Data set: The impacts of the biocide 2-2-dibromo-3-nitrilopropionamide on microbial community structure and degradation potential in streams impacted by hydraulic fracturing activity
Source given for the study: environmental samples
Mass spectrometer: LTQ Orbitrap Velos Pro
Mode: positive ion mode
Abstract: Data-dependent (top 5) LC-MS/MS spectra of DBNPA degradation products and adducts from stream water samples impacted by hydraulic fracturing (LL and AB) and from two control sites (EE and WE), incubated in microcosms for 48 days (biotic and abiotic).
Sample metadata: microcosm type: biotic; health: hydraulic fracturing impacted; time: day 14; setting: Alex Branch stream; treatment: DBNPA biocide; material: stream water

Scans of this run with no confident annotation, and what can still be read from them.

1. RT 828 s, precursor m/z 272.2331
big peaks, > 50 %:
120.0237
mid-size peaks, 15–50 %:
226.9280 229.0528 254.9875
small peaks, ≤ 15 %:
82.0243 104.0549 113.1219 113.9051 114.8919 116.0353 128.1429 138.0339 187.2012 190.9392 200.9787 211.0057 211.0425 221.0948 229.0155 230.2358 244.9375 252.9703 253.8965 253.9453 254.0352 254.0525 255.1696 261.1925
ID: Likely inorganic or metal-containing ion. A better scan would help confirm this.

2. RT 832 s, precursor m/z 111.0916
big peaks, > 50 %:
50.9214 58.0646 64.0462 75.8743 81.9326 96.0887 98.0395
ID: Ion formula probably C6H11N2+. Some main peaks are unassigned, so the spectrum may be mixed.

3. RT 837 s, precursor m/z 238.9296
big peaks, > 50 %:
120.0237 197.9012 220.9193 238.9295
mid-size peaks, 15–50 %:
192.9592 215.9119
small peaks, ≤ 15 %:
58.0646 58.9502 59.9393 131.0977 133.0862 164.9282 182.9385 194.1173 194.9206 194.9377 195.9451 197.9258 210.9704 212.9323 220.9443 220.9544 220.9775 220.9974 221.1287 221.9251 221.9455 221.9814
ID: Likely inorganic or metal-containing ion.
